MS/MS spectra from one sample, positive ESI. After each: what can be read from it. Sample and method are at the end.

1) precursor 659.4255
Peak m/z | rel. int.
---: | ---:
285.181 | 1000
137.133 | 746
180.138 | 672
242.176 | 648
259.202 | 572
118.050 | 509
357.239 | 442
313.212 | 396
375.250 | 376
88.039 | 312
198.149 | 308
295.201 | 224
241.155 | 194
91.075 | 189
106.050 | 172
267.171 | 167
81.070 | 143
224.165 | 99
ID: Ranked ion formulas (unconfirmed): C37H59N2O8+ (score 0.15, explains 100%). Small ions: 137.133 C10H17+, 118.050 C4H8NO3+, 106.050 C3H8NO3+, 91.075 C4H11O2+, 88.039 C3H6NO2+, 81.070 C6H9+. Elutes at 282 s.

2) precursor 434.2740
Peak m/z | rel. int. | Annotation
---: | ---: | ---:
227.128 | 1000 | C12H19O4+
399.238 | 761 | C21H35O7+ (H2O + NH3 lost)
109.101 | 515 | C8H13+
125.096 | 515 | 
189.112 | 446 | C9H17O4+
97.101 | 326 | C7H13+
245.138 | 313 | C12H21O5+
229.144 | 297 | C12H21O4+
173.118 | 156 | C9H17O3+
107.086 | 123 | C8H11+
83.086 | 113 | C6H11+
171.101 | 100 | C9H15O3+
336.186 | 92 | 
155.107 | 86 | C9H15O2+
81.070 | 73 | C6H9+
135.081 | 71 | C9H11O+
95.086 | 62 | C7H11+
119.086 | 55 | C9H11+
ID: C21H40NO8+; most likely C21H36O8 as [M+NH4]+. No structure assigned. Estimated probability 0.98. Elutes at 280 s.

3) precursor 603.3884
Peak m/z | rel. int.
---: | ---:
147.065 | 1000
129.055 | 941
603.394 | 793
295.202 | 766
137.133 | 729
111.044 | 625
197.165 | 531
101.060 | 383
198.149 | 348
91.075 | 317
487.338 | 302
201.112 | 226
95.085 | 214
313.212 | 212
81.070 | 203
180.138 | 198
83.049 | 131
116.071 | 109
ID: Small ions: 137.133 C10H17+, 129.055 C6H9O3+, 116.071 C5H10NO2+, 111.044 C6H7O2+, 101.060 C5H9O2+, 95.085 C7H11+, 91.075 C4H11O2+, 83.049 C5H7O+, 81.070 C6H9+. Elutes at 283 s.

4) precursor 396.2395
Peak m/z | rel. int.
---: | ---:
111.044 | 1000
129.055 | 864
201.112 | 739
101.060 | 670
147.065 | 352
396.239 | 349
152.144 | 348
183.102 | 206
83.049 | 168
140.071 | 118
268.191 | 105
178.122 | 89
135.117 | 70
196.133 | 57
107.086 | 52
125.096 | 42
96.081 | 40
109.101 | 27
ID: Ranked ion formulas (unconfirmed): C21H34NO6+ (score 0.71, explains 100%). Under C21H34NO6+: peaks explained: 268.191 C15H26NO3+, 201.112 C10H17O4+, 196.133 C11H18NO2+, 183.102 C10H15O3+, 178.122 C11H16NO+, 152.144 C10H18N+, 147.065 C6H11O4+, 135.117 C10H15+, 129.055 C6H9O3+, 111.044 C6H7O2+, 107.086 C8H11+, 101.060 C5H9O2+, 83.049 C5H7O+. Elutes at 285 s.

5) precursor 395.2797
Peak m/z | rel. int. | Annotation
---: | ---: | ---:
125.096 | 1000 | 
127.112 | 493 | C8H15O+
107.086 | 429 | C8H11+
93.070 | 370 | C7H9+
133.101 | 370 | C10H13+
123.080 | 330 | C8H11O+
99.044 | 319 | C5H7O2+
95.086 | 297 | C7H11+
119.086 | 290 | C9H11+
155.107 | 287 | C9H15O2+
147.117 | 281 | C11H15+
109.065 | 252 | C7H9O+
165.128 | 252 | C11H17O+
149.096 | 248 | C10H13O+
359.259 | 248 | C23H35O3+ (2 H2O lost)
81.070 | 248 | C6H9+
121.101 | 242 | C9H13+
189.127 | 240 | C13H17O+
ID: Tentative composition C23H39O5+. This scan alone may not settle the call. Estimated probability 0.89. Elutes at 281 s.

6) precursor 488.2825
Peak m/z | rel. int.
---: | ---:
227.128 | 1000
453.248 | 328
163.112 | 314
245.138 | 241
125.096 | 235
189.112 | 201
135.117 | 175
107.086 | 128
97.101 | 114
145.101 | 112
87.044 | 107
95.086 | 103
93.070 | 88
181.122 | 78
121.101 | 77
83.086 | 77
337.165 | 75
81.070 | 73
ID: Small ions: 163.112 C11H15O+, 145.101 C11H13+, 135.117 C10H15+, 121.101 C9H13+, 107.086 C8H11+, 97.101 C7H13+, 95.086 C7H11+, 93.070 C7H9+, 87.044 C4H7O2+, 83.086 C6H11+, 81.070 C6H9+. Elutes at 286 s.

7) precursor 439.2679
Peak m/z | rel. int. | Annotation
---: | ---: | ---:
439.270 | 1000 | C24H39O7+ precursor
125.096 | 894 | 
97.101 | 770 | C7H13+
81.070 | 617 | C6H9+
107.086 | 594 | C8H11+
189.112 | 452 | C9H17O4+
93.070 | 399 | C7H9+
227.128 | 377 | C12H19O4+
83.086 | 372 | C6H11+
79.055 | 270 | C6H7+
149.133 | 268 | C11H17+
95.086 | 236 | C7H11+
121.101 | 217 | C9H13+
109.101 | 199 | C8H13+
159.117 | 191 | C12H15+
111.081 | 189 | C7H11O+
133.101 | 189 | C10H13+
135.117 | 150 | C10H15+
ID: Tentative composition C24H39O7+. Estimated probability 0.74. Elutes at 292 s.

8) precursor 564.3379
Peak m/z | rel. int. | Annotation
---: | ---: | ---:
227.128 | 1000 | C12H19O4+
125.096 | 935 | 
189.112 | 853 | C9H17O4+
97.101 | 645 | C7H13+
143.071 | 565 | C7H11O3+
245.139 | 559 | C12H21O5+
511.290 | 461 | C27H43O9+ (2 H2O + NH3 lost)
529.301 | 430 | C27H45O10+ (H2O + NH3 lost)
369.229 | 401 | C20H33O6+
83.086 | 393 | C6H11+
387.245 | 332 | 
341.197 | 310 | C18H29O6+
359.207 | 278 | C18H31O7+
111.081 | 231 | C7H11O+
387.193 | 228 | 
199.097 | 223 | C10H15O4+
171.102 | 205 | C9H15O3+
213.112 | 199 | C11H17O4+
ID: Tentative composition C27H50NO11+. Elutes at 286 s.

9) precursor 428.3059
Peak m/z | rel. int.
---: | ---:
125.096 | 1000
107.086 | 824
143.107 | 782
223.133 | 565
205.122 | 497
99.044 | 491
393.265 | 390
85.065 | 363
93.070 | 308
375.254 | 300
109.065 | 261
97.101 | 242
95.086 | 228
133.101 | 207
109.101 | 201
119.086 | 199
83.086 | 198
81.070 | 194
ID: Small ions: 143.107 C8H15O2+, 133.101 C10H13+, 119.086 C9H11+, 109.101 C8H13+, 109.065 C7H9O+, 107.086 C8H11+, 99.044 C5H7O2+, 97.101 C7H13+, 95.086 C7H11+, 93.070 C7H9+, 85.065 C5H9O+, 83.086 C6H11+, 81.070 C6H9+. Elutes at 288 s.

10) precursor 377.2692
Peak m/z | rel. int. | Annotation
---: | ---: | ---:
125.096 | 1000 | 
107.086 | 970 | C8H11+
127.112 | 913 | C8H15O+
93.070 | 680 | C7H9+
133.101 | 594 | C10H13+
189.128 | 590 | C13H17O+
119.086 | 587 | C9H11+
147.117 | 567 | C11H15+
123.081 | 552 | C8H11O+
121.101 | 518 | C9H13+
149.096 | 501 | C10H13O+
95.086 | 498 | C7H11+
109.065 | 487 | C7H9O+
155.107 | 479 | C9H15O2+
99.044 | 477 | C5H7O2+
163.112 | 472 | C11H15O+
145.101 | 467 | C11H13+
109.101 | 462 | C8H13+
ID: Tentative composition C23H37O4+. This scan alone may not settle the call. Estimated probability 0.78. Elutes at 281 s.

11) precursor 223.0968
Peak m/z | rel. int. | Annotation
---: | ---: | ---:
95.049 | 1000 | C6H7O+
135.081 | 654 | C9H11O+ (C3H4O3 lost)
107.086 | 649 | C8H11+
121.101 | 591 | C9H13+
93.070 | 559 | C7H9+
95.085 | 545 | C7H11+
81.070 | 534 | C6H9+
167.085 | 527 | 
145.102 | 483 | C11H13+ (CH2O4 lost)
205.122 | 446 | 
149.096 | 443 | C10H13O+ (C2H2O3 lost)
123.081 | 424 | C8H11O+
195.117 | 409 | 
109.065 | 400 | C7H9O+
177.127 | 356 | 
137.096 | 355 | C9H13O+ (C3H2O3 lost)
159.117 | 341 | 
163.112 | 326 | 
ID: C12H15O4+; most likely C12H14O4 as [M+H]+. No structure assigned. Estimated probability 0.87. Elutes at 283 s.

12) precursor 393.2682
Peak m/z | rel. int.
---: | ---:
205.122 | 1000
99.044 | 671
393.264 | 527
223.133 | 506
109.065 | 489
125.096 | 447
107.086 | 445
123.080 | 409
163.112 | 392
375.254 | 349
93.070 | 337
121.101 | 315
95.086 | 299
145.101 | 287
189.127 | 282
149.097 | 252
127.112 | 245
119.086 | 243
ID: Ranked ion formulas (unconfirmed): C20H41O5S+ (score 0.24, explains 89%). Small ions: 163.112 C11H15O+, 149.097 C10H13O+, 145.101 C11H13+, 127.112 C8H15O+, 123.080 C8H11O+, 121.101 C9H13+, 119.086 C9H11+, 109.065 C7H9O+, 107.086 C8H11+, 99.044 C5H7O2+, 95.086 C7H11+, 93.070 C7H9+. Elutes at 288 s.

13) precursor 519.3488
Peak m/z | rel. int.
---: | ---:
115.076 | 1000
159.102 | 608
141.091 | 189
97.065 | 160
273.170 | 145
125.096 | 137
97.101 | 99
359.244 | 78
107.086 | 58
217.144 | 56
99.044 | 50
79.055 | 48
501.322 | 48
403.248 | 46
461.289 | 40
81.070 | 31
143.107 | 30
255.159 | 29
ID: Small ions: 159.102 C8H15O3+, 141.091 C8H13O2+, 115.076 C6H11O2+, 107.086 C8H11+, 99.044 C5H7O2+, 97.101 C7H13+, 97.065 C6H9O+. Elutes at 294 s.

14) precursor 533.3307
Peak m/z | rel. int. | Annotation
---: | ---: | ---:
125.096 | 1000 | 
97.101 | 698 | C7H13+
83.086 | 642 | C6H11+
189.112 | 545 | C9H17O4+
111.081 | 380 | C7H11O+
175.097 | 306 | C8H15O4+
107.086 | 287 | C8H11+
245.138 | 267 | C12H21O5+
387.239 | 251 | C20H35O7+
373.223 | 241 | C19H33O7+
217.144 | 234 | C11H21O4+
79.055 | 201 | C6H7+
227.127 | 195 | C12H19O4+
129.091 | 189 | C7H13O2+
93.070 | 187 | C7H9+
515.321 | 183 | C27H47O9+ (H2O lost)
355.210 | 172 | C19H31O6+
81.070 | 157 | C6H9+
ID: Tentative composition C27H49O10+. Elutes at 290 s.

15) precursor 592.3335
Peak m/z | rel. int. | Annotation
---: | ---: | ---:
227.128 | 1000 | C12H19O4+
125.096 | 422 | 
189.112 | 381 | C9H17O4+
97.101 | 253 | C7H13+
387.202 | 216 | C19H31O8+
399.239 | 180 | C21H35O7+
245.139 | 166 | C12H21O5+
143.071 | 146 | C7H11O3+
199.097 | 119 | C10H15O4+
213.112 | 112 | C11H17O4+
83.086 | 108 | C6H11+
415.234 | 105 | C21H35O8+
539.285 | 100 | C28H43O10+ (2 H2O + NH3 lost)
397.223 | 100 | C21H33O7+
369.191 | 97 | C19H29O7+
171.102 | 91 | C9H15O3+
153.091 | 91 | C9H13O2+
109.101 | 90 | C8H13+
ID: Tentative composition C28H50NO12+. Elutes at 293 s.

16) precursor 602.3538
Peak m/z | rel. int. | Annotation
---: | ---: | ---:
170.118 | 1000 | C9H16NO2+
227.128 | 473 | C12H19O4+
125.096 | 355 | 
414.249 | 235 | C21H36NO7+
97.101 | 225 | C7H13+
107.086 | 222 | C8H11+
189.112 | 204 | C9H17O4+
153.091 | 198 | C9H13O2+
135.081 | 193 | C9H11O+
295.202 | 173 | 
83.086 | 138 | C6H11+
397.223 | 136 | C21H33O7+
415.233 | 101 | C21H35O8+
142.123 | 85 | C8H16NO+
566.335 | 83 | C30H48NO9+ (2 H2O lost)
147.065 | 82 | C6H11O4+
124.112 | 79 | C8H14N+
129.055 | 73 | C6H9O3+
ID: Tentative composition C30H52NO11+. Estimated probability 0.67. Elutes at 294 s.

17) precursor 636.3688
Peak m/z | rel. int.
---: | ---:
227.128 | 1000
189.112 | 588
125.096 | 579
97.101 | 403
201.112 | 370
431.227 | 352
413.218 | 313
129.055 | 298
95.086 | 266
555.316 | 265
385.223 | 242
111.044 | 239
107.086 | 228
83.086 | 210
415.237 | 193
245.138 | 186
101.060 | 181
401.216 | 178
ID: Small ions: 129.055 C6H9O3+, 111.044 C6H7O2+, 107.086 C8H11+, 101.060 C5H9O2+, 97.101 C7H13+, 95.086 C7H11+, 83.086 C6H11+. Elutes at 290 s.

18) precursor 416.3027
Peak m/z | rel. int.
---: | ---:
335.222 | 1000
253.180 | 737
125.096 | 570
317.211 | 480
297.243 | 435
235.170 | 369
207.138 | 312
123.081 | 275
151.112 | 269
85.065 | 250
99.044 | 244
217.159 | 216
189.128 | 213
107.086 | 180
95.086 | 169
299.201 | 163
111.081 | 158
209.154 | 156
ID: Ranked ion formulas (unconfirmed): C22H42NO6+ (score 0.34, explains 94%). Small ions: 151.112 C10H15O+, 123.081 C8H11O+, 111.081 C7H11O+, 107.086 C8H11+, 99.044 C5H7O2+, 95.086 C7H11+, 85.065 C5H9O+. Elutes at 287 s.

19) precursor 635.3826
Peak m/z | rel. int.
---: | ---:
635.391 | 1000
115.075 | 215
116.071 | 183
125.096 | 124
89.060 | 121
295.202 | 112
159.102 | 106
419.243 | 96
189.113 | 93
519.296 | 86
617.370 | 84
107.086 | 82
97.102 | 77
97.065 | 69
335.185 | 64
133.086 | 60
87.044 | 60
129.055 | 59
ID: Small ions: 159.102 C8H15O3+, 133.086 C6H13O3+, 129.055 C6H9O3+, 116.071 C5H10NO2+, 115.075 C6H11O2+, 107.086 C8H11+, 97.102 C7H13+, 97.065 C6H9O+, 89.060 C4H9O2+, 87.044 C4H7O2+. Often a marker: 133.086 (polyethylene glycol unit), 89.060 (polyethylene glycol unit); isomers are possible. Elutes at 281 s.

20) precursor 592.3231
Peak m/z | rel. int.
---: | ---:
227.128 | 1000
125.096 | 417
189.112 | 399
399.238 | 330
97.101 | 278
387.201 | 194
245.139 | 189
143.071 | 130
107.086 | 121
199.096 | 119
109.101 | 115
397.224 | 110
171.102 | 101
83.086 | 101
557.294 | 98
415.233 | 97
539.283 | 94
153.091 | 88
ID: Ranked ion formulas (unconfirmed): C30H46N3O9+ (score 0.33, explains 96%). Small ions: 171.102 C9H15O3+, 143.071 C7H11O3+, 109.101 C8H13+, 107.086 C8H11+, 97.101 C7H13+, 83.086 C6H11+. Elutes at 294 s.

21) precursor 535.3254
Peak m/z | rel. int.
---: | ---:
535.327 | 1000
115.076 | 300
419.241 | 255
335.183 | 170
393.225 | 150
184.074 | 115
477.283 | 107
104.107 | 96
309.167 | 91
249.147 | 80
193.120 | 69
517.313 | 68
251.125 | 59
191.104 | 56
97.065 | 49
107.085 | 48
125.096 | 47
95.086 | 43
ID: Losses from the precursor: H2O to 517.313. Small ions: 115.076 C6H11O2+, 107.085 C8H11+, 104.107 C5H14NO+, 97.065 C6H9O+, 95.086 C7H11+. Often a marker: 104.107 (choline); isomers are possible. Elutes at 283 s.

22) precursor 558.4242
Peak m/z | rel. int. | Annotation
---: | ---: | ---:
117.091 | 1000 | C6H13O2+
175.133 | 391 | C9H19O3+
115.075 | 145 | C6H11O2+
233.175 | 135 | C12H25O4+
125.096 | 92 | 
107.086 | 88 | C8H11+
99.081 | 83 | C6H11O+
143.107 | 70 | C8H15O2+
99.044 | 67 | C5H7O2+
87.044 | 64 | C4H7O2+
109.065 | 59 | C7H9O+
109.101 | 56 | C8H13+
97.065 | 53 | C6H9O+
123.080 | 50 | C8H11O+
127.075 | 49 | C7H11O2+
93.070 | 48 | C7H9+
133.101 | 48 | C10H13+
149.097 | 46 | C10H13O+
ID: Tentatively PPG (9), CC(O)COC(C)COC(C)COC(C)COC(C)COC(C)COC(C)COC(C)COC(C)CO (C27H56O10, [M+NH4]+). Estimated probability 0.62. Elutes at 280 s.
Ranked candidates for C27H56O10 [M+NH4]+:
PPG (9), CC(O)COC(C)COC(C)COC(C)COC(C)COC(C)COC(C)COC(C)COC(C)CO 62%
other 38%

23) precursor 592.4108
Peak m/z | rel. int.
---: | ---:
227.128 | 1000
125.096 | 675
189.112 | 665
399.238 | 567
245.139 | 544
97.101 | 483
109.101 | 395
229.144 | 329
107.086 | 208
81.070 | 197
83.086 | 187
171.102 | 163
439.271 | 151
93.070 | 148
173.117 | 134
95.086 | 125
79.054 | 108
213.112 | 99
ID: Small ions: 171.102 C9H15O3+, 109.101 C8H13+, 107.086 C8H11+, 97.101 C7H13+, 95.086 C7H11+, 93.070 C7H9+, 83.086 C6H11+, 81.070 C6H9+, 79.054 C6H7+. Elutes at 289 s.

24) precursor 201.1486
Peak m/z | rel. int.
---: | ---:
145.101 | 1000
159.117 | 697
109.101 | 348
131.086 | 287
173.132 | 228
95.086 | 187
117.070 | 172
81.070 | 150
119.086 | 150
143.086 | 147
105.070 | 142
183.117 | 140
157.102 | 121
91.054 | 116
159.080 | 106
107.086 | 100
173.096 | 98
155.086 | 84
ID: Ion formula C11H21O3+; adduct and structure open. This scan alone may not settle the call. Elutes at 285 s.

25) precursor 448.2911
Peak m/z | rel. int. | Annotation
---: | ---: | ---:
227.128 | 1000 | C12H19O4+
245.139 | 915 | C12H21O5+
125.096 | 687 | 
189.112 | 565 | C9H17O4+
413.254 | 536 | C22H37O7+ (H2O + NH3 lost)
123.117 | 475 | C9H15+
243.159 | 460 | C13H23O4+
83.049 | 381 | C5H7O+
187.133 | 368 | C10H19O3+
97.101 | 368 | C7H13+
81.070 | 271 | C6H9+
133.101 | 254 | C10H13+
107.086 | 208 | C8H11+
83.086 | 181 | C6H11+
93.070 | 140 | C7H9+
95.086 | 114 | C7H11+
121.101 | 100 | C9H13+
153.091 | 98 | C9H13O2+
ID: Tentative composition C22H42NO8+. Elutes at 281 s.

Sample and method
Organism listed for the study: Homo sapiens
Instrument: Q Exactive
Preparation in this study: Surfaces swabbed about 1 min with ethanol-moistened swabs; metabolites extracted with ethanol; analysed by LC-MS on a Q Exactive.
Setting: house
Extract: ethanol
Material: surface swab
Data set: Homechem LCMS data
